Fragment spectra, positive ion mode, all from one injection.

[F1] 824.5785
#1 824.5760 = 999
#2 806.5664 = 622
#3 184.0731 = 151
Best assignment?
Tentatively the lipid PC O-38:6;O2 (C46H82NO9P, [M+H]+). Elutes at 4.2 min.
Assigned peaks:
- 184.0731 = C5H15NO4P+
- 806.5664 = C46H81NO8P+ (H2O lost)
- 824.5760 = C46H83NO9P+ (precursor)

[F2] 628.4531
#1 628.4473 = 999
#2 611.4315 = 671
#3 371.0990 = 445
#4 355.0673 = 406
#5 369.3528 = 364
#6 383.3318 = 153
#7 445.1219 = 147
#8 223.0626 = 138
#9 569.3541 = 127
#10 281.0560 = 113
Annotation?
Precursor loses NH3 to 611.4315. Formula: undetermined. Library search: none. Elutes at 4.2 min.

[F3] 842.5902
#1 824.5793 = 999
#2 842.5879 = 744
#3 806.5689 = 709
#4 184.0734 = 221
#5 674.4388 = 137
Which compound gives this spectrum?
Likely the lipid PC 38:4;O2 (C46H84NO10P, [M+H]+). Another ion of the same compound would help confirm this. Elutes at 4.2 min.
Assigned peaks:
- 184.0734 = C5H15NO4P+
- 674.4388 = C35H65NO9P+ (C11H20O lost)
- 806.5689 = C46H81NO8P+ (2 H2O lost)
- 824.5793 = C46H83NO9P+ (H2O lost)
- 842.5879 = C46H85NO10P+ (precursor)

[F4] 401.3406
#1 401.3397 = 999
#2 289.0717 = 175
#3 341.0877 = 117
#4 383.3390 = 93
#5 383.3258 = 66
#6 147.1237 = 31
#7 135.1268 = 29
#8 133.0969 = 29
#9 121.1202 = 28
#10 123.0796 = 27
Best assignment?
Likely formula C27H44O2 ([M+H]+, ion C27H45O2+). Elutes at 4.2 min.

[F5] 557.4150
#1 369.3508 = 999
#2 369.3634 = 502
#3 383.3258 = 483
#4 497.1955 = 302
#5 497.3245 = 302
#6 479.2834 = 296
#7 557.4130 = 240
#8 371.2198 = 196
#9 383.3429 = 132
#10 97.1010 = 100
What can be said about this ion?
Ion formula probably C35H57O5+. A better scan would help confirm this. Elutes at 4.3 min.

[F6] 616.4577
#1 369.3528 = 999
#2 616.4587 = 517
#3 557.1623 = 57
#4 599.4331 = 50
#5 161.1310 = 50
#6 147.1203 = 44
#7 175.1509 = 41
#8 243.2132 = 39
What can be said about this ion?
Ranked ion formulas (unconfirmed): C34H66NO6S+, score 0.32. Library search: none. Elutes at 4.3 min.

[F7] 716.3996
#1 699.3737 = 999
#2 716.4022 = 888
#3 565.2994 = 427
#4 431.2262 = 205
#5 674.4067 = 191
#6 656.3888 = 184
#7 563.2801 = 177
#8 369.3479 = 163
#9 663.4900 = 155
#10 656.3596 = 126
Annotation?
Precursor loses NH3 to 699.3737. Ranked ion formulas (unconfirmed): C46H52F2N3O2+, score 0.13; C43H53F3N3O3+, score 0.09. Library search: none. Elutes at 4.3 min.

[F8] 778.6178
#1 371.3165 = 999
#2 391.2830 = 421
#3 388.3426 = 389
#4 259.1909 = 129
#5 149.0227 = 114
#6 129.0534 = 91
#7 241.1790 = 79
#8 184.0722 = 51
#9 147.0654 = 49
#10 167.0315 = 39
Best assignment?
Ion formula probably C46H84NO8+. Another ion of the same compound would help confirm this. Elutes at 4.3 min.
Assigned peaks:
- 147.0654 = C6H11O4+
- 149.0227 = C8H5O3+
- 241.1790 = C14H25O3+
- 259.1909 = C14H27O4+
- 371.3165 = C22H43O4+
- 388.3426 = C22H46NO4+
- 391.2830 = C24H39O4+

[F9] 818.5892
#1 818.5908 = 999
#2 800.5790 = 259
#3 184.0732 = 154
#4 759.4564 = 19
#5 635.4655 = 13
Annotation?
Ion formula probably C44H85NO10P+. A better scan would help confirm this. Elutes at 4.3 min.
Assigned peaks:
- 184.0732 = C5H15NO4P+
- 635.4655 = C34H68O8P+ (C10H17NO2 lost)
- 800.5790 = C44H83NO9P+ (H2O lost)
- 818.5908 = C44H85NO10P+ (precursor)

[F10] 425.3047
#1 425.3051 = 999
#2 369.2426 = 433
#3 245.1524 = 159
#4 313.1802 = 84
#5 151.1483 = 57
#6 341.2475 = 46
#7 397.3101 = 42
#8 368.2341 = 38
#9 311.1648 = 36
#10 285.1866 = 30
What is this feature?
Ion formula probably C28H41O3+. Elutes at 4.3 min.
Assigned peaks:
- 151.1483 = C11H19+
- 245.1524 = C16H21O2+ (C12H20O lost)
- 285.1866 = C19H25O2+ (C9H16O lost)
- 311.1648 = C20H23O3+ (C8H18 lost)
- 313.1802 = C20H25O3+ (C8H16 lost)
- 341.2475 = C23H33O2+ (C5H8O lost)
- 369.2426 = C24H33O3+ (C4H8 lost)
- 397.3101 = C27H41O2+ (CO lost)
- 425.3051 = C28H41O3+ (precursor)

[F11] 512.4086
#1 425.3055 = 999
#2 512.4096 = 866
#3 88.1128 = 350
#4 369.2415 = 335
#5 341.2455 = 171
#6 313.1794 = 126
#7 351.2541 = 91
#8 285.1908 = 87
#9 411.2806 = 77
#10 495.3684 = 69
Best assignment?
Ranked ion formulas (unconfirmed): C33H54NO3+, score 0.71. The first would be C33H53NO3 as [M+H]+. Under C33H54NO3+: fragment formulas: 425.3055 C28H41O3+, 369.2415 C24H33O3+, 341.2455 C23H33O2+, 313.1794 C20H25O3+, 88.1128 C5H14N+. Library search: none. Elutes at 4.3 min.

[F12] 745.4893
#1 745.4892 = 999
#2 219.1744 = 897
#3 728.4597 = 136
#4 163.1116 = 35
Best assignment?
[M+NH4]+ of C44H61N3O6; best candidate, uncertain: CC(C)(C)c1cc(Cn2c(=O)n(Cc3cc(C(C)(C)C)c(O)c(C(C)(C)C)c3)c(=O)n(Cc3cc(C(C)(C)C)c(O)c(C(C)(C)C)c3)c2=O)ccc1O. Class: Benzene and substituted derivatives. Elutes at 4.3 min.
Assigned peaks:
- 219.1744 = C15H23O+
- 728.4597 = C44H62N3O6+ (NH3 lost)
- 745.4892 = C44H65N4O6+ (precursor)
Ranked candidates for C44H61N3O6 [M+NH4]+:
- CC(C)(C)c1cc(Cn2c(=O)n(Cc3cc(C(C)(C)C)c(O)c(C(C)(C)C)c3)c(=O)n(Cc3cc(C(C)(C)C)c(O)c(C(C)(C)C)c3)c2=O)ccc1O, p=67%
- not listed, p=33%

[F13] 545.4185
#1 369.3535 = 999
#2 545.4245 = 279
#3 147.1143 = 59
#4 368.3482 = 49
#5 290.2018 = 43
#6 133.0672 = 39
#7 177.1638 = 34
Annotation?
Ion formula probably C34H57O5+. Class: Steroids and steroid derivatives. A better scan would help confirm this. Elutes at 4.3 min.
Assigned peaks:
- 369.3535 = C27H45+ (C7H12O5 lost)
- 545.4245 = C34H57O5+ (precursor)
Ranked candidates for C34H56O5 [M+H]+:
- CC(C)CCCC(C)C1CCC2C3CC=C4CC(OC(=O)OCC5(C)OOC5(C)C)CCC4(C)C3CCC12C, p=24%
- COCCOC(=O)CCC(=O)OC1CCC2(C)C(=CCC3C2CCC2(C)C(C(C)CCCC(C)C)CCC32)C1, p=5%
- not listed, p=71%

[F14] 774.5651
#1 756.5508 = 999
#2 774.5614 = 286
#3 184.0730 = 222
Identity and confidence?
Tentatively the lipid PC 34:2;O (C42H80NO9P, [M+H]+). A better scan would help confirm this. Elutes at 4.4 min.
Assigned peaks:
- 184.0730 = C5H15NO4P+
- 756.5508 = C42H79NO8P+ (H2O lost)
- 774.5614 = C42H81NO9P+ (precursor)

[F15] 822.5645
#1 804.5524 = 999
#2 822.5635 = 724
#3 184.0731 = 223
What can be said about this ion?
Likely formula C46H80NO9P ([M+H]+, ion C46H81NO9P+). Class: Glycerophospholipids. Elutes at 4.4 min.
Assigned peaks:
- 184.0731 = C5H15NO4P+
- 804.5524 = C46H79NO8P+ (H2O lost)
- 822.5635 = C46H81NO9P+ (precursor)

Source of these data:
This injection: run type: pooled QC; method: reversed phase LC-QTOF
Dataset: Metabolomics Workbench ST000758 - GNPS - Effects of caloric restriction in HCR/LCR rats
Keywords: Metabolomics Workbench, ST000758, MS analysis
